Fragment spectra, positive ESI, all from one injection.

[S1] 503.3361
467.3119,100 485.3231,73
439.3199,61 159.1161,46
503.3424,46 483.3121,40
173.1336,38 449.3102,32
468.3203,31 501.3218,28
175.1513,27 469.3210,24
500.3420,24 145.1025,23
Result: Best ion formula, uncertain: C30H47O6+. Observed at 5.9 min.

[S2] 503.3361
467.3139,100(C30H43O4+ (loss of 2 H2O)) 485.3252,90(C30H45O5+ (loss of H2O))
449.3046,31(C30H41O3+ (loss of 3 H2O)) 439.3205,24(C29H43O3+ (loss of CH2O2 + H2O))
468.3183,21 486.3273,20
421.3072,16(C29H41O2+ (loss of CH6O4)) 235.1658,13
221.1516,13(C14H21O2+) 173.1327,11(C13H17+)
357.2389,10(C23H33O3+) 161.1308,9(C12H17+)
233.1531,9(C15H21O2+) 159.1152,9(C12H15+)
Result: Ion C30H47O6+, likely [M+H]+ of C30H46O6; structure open. Estimated probability 0.89. Observed at 5.9 min.

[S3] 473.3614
473.3616,100(precursor) 455.3474,50(C30H47O3+ (loss of H2O))
145.1002,44(C11H13+) 437.3367,35(C30H45O2+ (loss of 2 H2O))
121.0998,28(C9H13+) 173.1336,24
175.1478,24(C13H19+) 149.1306,24(C11H17+)
187.1473,21(C14H19+) 107.0855,21(C8H11+)
201.1624,20(C15H21+) 123.1165,20(C9H15+)
215.1787,18(C16H23+) 456.3516,18
Result: Ion C30H49O4+, likely [M+H]+ of C30H48O4; structure open. Estimated probability 0.72. Observed at 5.9 min.

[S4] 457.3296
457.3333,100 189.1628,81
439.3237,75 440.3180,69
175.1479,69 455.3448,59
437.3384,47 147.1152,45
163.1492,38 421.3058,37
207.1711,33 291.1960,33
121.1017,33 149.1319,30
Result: Mass differences fit 2 H2O to 421.3058. By mass alone: 149.1319 C11H17+, 121.1017 C9H13+. No confident formula. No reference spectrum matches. Observed at 5.9 min.

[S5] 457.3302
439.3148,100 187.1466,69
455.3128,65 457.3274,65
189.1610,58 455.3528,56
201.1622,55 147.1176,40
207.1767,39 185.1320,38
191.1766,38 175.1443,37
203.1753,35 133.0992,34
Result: Best ion formula, uncertain: C29H45O4+. Observed at 5.9 min.

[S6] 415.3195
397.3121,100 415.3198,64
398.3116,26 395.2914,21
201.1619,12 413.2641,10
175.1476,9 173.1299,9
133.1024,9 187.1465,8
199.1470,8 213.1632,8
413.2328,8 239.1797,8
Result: Composition C27H43O3+; not identified further. This scan alone may not settle the call. Observed at 5.9 min.

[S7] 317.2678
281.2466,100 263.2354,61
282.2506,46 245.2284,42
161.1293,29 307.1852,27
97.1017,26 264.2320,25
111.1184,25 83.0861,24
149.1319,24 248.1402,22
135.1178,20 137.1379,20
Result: Composition C18H37O4+; not identified further. Some main peaks are unassigned, so the spectrum may be mixed. Observed at 5.9 min.

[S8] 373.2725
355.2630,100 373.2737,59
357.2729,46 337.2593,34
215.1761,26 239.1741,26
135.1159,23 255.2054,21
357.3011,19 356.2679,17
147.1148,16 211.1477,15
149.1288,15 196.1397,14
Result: Best ion formula, uncertain: C24H37O3+. Some main peaks are unassigned, so the spectrum may be mixed. Observed at 5.9 min.

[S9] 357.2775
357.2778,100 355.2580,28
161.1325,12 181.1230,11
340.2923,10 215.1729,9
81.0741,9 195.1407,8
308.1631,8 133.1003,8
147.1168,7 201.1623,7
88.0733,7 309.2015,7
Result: Best ion formula, uncertain: C24H37O2+. Observed at 5.9 min.

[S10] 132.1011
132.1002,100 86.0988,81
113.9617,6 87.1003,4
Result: Best ion formula, uncertain: C6H14NO2+. This scan alone may not settle the call. Observed at 6.0 min.

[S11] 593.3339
180.1012,100(C10H14NO2+) 303.1687,83(C17H23N2O3+)
593.3336,29(precursor) 304.1743,10
305.1865,10 468.2494,10
343.1666,9(C24H23O2+) 181.1050,8
124.0749,5(C7H10NO+) 345.1760,5
462.2658,4 185.1284,4
Result: Tentatively Urobilinogen, CCC1=C(C)C(Cc2[nH]c(Cc3[nH]c(CC4NC(=O)C(C)=C4CC)c(C)c3CCC(=O)O)c(CCC(=O)O)c2C)NC1=O (C33H44N4O6, [M+H]+). Class: Tetrapyrroles and derivatives. Estimated probability 0.63. Observed at 6.0 min.
Possible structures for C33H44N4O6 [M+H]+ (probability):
  Urobilinogen, CCC1=C(C)C(Cc2[nH]c(Cc3[nH]c(CC4NC(=O)C(C)=C4CC)c(C)c3CCC(=O)O)c(CCC(=O)O)c2C)NC1=O: 0.63
  CCC1=C(C)C(Cc2[nH]c(Cc3[nH]c(CC4NC(=O)C(CC)=C4C)c(C)c3CCC(=O)O)c(CCC(=O)O)c2C)NC1=O: 0.06
  other: 0.31

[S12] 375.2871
357.2768,100(C24H37O2+ (loss of H2O)) 355.2612,34
373.2737,23 358.2842,17
355.1978,12 161.1288,10
291.2014,10 181.1222,9(C11H17O2+)
366.7053,9 356.2704,9
81.0710,9 201.1640,8(C15H21+)
119.0831,8 135.1161,8(C10H15+)
Result: Ion C24H39O3+, likely [M+H]+ of C24H38O3; structure open. Class: Steroids and steroid derivatives. Estimated probability 0.73. Observed at 6.0 min.

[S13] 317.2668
281.2479,100(C18H33O2+ (loss of 2 H2O)) 263.2365,57(C18H31O+ (loss of 3 H2O))
111.1165,27(C8H15+) 282.2508,27
299.2548,26(C18H35O3+ (loss of H2O)) 97.0991,21
245.2239,17(C18H29+ (loss of H8O4)) 83.0864,16(C6H11+)
149.1310,15(C11H17+) 193.1557,13
125.1327,10(C9H17+) 95.0852,10(C7H11+)
264.2375,9 121.1009,9(C9H13+)
Result: Tentatively 10,12-dihydroxyoctadecanoic acid, CCCCCCC(O)CC(O)CCCCCCCCC(=O)O or a related isomer (C18H36O4, [M+H]+). Class: Fatty Acyls. Estimated probability 0.50. Observed at 6.0 min.
Possible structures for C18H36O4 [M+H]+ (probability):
  9,10-Dihydroxystearic acid, CCCCCCCCC(O)C(O)CCCCCCCC(=O)O: 0.11
  10,13-dihydroxyoctadecanoic acid, CCCCCC(O)CCC(O)CCCCCCCCC(=O)O: 0.08
  8,11-dihydroxyoctadecanoic acid, CCCCCCCC(O)CCC(O)CCCCCCC(=O)O: 0.06
  10,12-dihydroxyoctadecanoic acid, CCCCCCC(O)CC(O)CCCCCCCCC(=O)O: 0.06
  9,12-dihydroxy stearic acid, CCCCCCC(O)CCC(O)CCCCCCCC(=O)O: 0.05
  other: 0.64

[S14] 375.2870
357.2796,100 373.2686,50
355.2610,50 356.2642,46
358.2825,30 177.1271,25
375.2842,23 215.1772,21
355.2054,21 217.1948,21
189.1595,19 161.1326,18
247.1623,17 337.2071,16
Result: Composition C24H39O3+; not identified further. Observed at 6.0 min.

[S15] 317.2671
281.2453,100(C18H33O2+ (loss of 2 H2O)) 263.2367,44(C18H31O+ (loss of 3 H2O))
245.2213,21 299.2538,16(C18H35O3+ (loss of H2O))
282.2481,16 83.0869,15
97.1013,13(C7H13+) 264.2389,11
125.1318,10(C9H17+) 167.1444,9
300.2638,8 165.1239,8
189.1640,8 121.1013,7(C9H13+)
Result: Tentatively 10,12-dihydroxyoctadecanoic acid, CCCCCCC(O)CC(O)CCCCCCCCC(=O)O or a related isomer (C18H36O4, [M+H]+). Estimated probability 0.50. Observed at 6.0 min.
Possible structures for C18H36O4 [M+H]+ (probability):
  9,10-Dihydroxystearic acid, CCCCCCCCC(O)C(O)CCCCCCCC(=O)O: 0.11
  10,13-dihydroxyoctadecanoic acid, CCCCCC(O)CCC(O)CCCCCCCCC(=O)O: 0.08
  8,11-dihydroxyoctadecanoic acid, CCCCCCCC(O)CCC(O)CCCCCCC(=O)O: 0.06
  10,12-dihydroxyoctadecanoic acid, CCCCCCC(O)CC(O)CCCCCCCCC(=O)O: 0.06
  9,12-dihydroxy stearic acid, CCCCCCC(O)CCC(O)CCCCCCCC(=O)O: 0.05
  other: 0.64

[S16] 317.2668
281.2452,100(C18H33O2+ (loss of 2 H2O)) 263.2346,39(C18H31O+ (loss of 3 H2O))
299.2579,27(C18H35O3+ (loss of H2O)) 282.2464,20
97.1022,18 245.2244,18(C18H29+ (loss of H8O4))
264.2395,15 111.1154,14(C8H15+)
123.1171,10(C9H15+) 137.0571,10
119.0846,9(C9H11+) 139.1488,8
109.1020,8 183.1382,8
Result: Tentatively 10,12-dihydroxyoctadecanoic acid, CCCCCCC(O)CC(O)CCCCCCCCC(=O)O or a related isomer (C18H36O4, [M+H]+). Class: Fatty Acyls. Estimated probability 0.50. Observed at 6.1 min.
Possible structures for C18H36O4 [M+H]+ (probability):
  9,10-Dihydroxystearic acid, CCCCCCCCC(O)C(O)CCCCCCCC(=O)O: 0.11
  10,13-dihydroxyoctadecanoic acid, CCCCCC(O)CCC(O)CCCCCCCCC(=O)O: 0.08
  8,11-dihydroxyoctadecanoic acid, CCCCCCCC(O)CCC(O)CCCCCCC(=O)O: 0.06
  10,12-dihydroxyoctadecanoic acid, CCCCCCC(O)CC(O)CCCCCCCCC(=O)O: 0.06
  9,12-dihydroxy stearic acid, CCCCCCC(O)CCC(O)CCCCCCCC(=O)O: 0.05
  other: 0.64

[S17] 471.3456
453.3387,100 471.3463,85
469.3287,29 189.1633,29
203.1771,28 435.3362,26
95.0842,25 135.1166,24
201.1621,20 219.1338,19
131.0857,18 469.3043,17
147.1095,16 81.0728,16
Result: Composition C30H47O4+; not identified further. Observed at 6.1 min.

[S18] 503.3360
485.3256,100(C30H45O5+ (loss of H2O)) 467.3142,45(C30H43O4+ (loss of 2 H2O))
483.3034,29 503.3321,27
185.1299,24(C14H17+) 487.3346,22
465.2979,19 173.1319,19(C13H17+)
501.3287,19 439.3217,18(C29H43O3+ (loss of CH2O2 + H2O))
109.1015,17(C8H13+) 437.3127,17
449.3070,15 187.1472,14(C14H19+)
Result: Ion C30H47O6+, likely [M+H]+ of C30H46O6; structure open. Estimated probability 0.71. Observed at 6.1 min.
Possible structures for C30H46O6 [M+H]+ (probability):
  Medicagenic acid, CC1(C)CCC2(C(=O)O)CCC3(C)C(=CCC4C5(C)CC(O)C(O)C(C)(C(=O)O)C5CCC43C)C2C1: 0.16
  ilexgeninA, CC1CCC2(C(=O)O)CCC3(C)C(=CCC4C5(C)CCC(O)C(C)(C(=O)O)C5CCC43C)C2C1(C)O: 0.07
  3,6,19-Trihydroxy-23-oxo-12-ursen-28-oic acid, CC1CCC2(C(=O)O)CCC3(C)C(=CCC4C5(C)CCC(O)C(C)(C=O)C5C(O)CC43C)C2C1(C)O: 0.04
  CC1(C(=O)O)CCC2(C)CCC3(C)C(=CC(=O)C4C(C)(CCC(=O)O)C(C(C)(C)O)CCC43C)C2C1: 0.04
  other: 0.69

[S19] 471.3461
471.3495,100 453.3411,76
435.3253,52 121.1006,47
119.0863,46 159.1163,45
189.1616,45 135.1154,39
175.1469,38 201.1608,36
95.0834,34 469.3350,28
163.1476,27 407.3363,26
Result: Mass differences fit 2 H2O to 435.3253. By mass alone: 163.1476 C12H19+, 159.1163 C12H15+, 121.1006 C9H13+. No confident formula. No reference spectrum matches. Observed at 6.1 min.

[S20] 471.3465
471.3451,100(precursor) 453.3367,76(C30H45O3+ (loss of H2O))
121.1004,40(C9H13+) 187.1472,29(C14H19+)
119.0837,25(C9H11+) 107.0849,23(C8H11+)
175.1470,23(C13H19+) 469.3310,21
133.1005,20(C10H13+) 423.3226,20(C29H43O2+ (loss of CH4O2))
451.3074,19 201.1645,18
173.1305,16(C13H17+) 455.3232,16
Result: Ion C30H47O4+, likely [M+H]+ of C30H46O4; structure open. Class: Prenol lipids. Estimated probability 0.84. Observed at 6.1 min.
Possible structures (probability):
  3beta-3,24-Dihydroxy-9(11),12-oleanadien-30-oic acid, CC1(C(=O)O)CCC2(C)CCC3(C)C(=CC=C4C5(C)CCC(O)C(C)(CO)C5CCC43C)C2C1 as [M+H]+: 0.06
  Asiatic Acid, CC1CCC2(C(=O)O)CCC3(C)C(=CCC4C5(C)CC(O)C(O)C(C)(CO)C5CCC43C)C2C1C as [M+H-H2O]+: 0.05
  C=C(C)C1CCC2(C(=O)O)CCC3(C)C(CCC4C5(C)CCC(=O)C(C)(C)C5C(O)CC43C)C12 as [M+H]+: 0.04
  Lantic acid, CC1CCC2(C(=O)O)CCC3(C)C(=CCC4C56CCC(O)(OC5)C(C)(C)C6CCC43C)C2C1C as [M+H]+: 0.03
  other: 0.82

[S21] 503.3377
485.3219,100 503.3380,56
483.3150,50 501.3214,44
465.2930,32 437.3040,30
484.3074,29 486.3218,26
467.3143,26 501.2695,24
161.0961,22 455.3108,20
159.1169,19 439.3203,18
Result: Composition C30H47O6+; not identified further. This scan alone may not settle the call. Observed at 6.1 min.

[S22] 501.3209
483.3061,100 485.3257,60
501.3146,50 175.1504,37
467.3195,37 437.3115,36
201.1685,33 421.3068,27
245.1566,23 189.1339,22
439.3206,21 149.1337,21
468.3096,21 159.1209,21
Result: Best ion formula, uncertain: C30H45O6+. Some main peaks are unassigned, so the spectrum may be mixed. Observed at 6.1 min.

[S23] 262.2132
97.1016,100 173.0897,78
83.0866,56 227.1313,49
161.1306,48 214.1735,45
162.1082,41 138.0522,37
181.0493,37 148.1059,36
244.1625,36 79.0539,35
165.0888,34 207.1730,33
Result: By mass alone: 97.1016 C7H13+. No confident formula. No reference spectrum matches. Observed at 6.1 min.

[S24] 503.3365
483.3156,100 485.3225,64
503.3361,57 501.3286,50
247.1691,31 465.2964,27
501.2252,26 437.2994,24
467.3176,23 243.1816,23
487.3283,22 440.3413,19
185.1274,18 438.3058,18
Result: Composition C30H47O6+; not identified further. This scan alone may not settle the call. Some main peaks are unassigned, so the spectrum may be mixed. Observed at 6.1 min.

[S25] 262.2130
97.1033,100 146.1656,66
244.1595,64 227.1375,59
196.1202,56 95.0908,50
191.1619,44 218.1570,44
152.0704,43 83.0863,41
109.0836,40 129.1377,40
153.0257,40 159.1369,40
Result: By mass alone: 146.1656 C7H20N3+, 129.1377 C7H17N2+, 83.0863 C6H11+. No confident formula. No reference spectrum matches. Observed at 6.2 min.

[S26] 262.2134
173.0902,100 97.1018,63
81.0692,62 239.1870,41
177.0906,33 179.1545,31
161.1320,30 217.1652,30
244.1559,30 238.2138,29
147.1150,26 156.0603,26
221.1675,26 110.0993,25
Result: By mass alone: 97.1018 C7H13+, 81.0692 C6H9+. No confident formula. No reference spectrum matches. Observed at 6.2 min.

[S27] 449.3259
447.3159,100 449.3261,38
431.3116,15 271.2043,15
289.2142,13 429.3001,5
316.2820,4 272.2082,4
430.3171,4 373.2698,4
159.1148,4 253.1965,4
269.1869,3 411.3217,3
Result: Best ion formula, uncertain: C27H45O5+. Observed at 6.2 min.

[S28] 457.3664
457.3679,100(precursor) 439.3554,99(C30H47O2+ (loss of H2O))
455.3057,67 133.1013,62(C10H13+)
163.1487,60 177.1618,50(C13H21+)
109.1010,43(C8H13+) 421.3425,37(C30H45O+ (loss of 2 H2O))
203.1761,35 189.1620,33(C14H21+)
147.1165,31(C11H15+) 221.1881,31(C15H25O+)
219.1760,30 191.1798,29(C14H23+)
Result: Ion C30H49O3+, likely [M+H]+ of C30H48O3; structure open. Estimated probability 0.80. Observed at 6.2 min.

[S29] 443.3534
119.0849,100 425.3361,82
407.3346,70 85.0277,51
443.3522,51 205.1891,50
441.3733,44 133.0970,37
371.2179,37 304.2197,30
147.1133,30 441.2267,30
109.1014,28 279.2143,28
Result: Composition C29H47O3+; not identified further. This scan alone may not settle the call. Some main peaks are unassigned, so the spectrum may be mixed. Observed at 6.2 min.

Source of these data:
Organism: Mus musculus
MS platform: maXis
Preparation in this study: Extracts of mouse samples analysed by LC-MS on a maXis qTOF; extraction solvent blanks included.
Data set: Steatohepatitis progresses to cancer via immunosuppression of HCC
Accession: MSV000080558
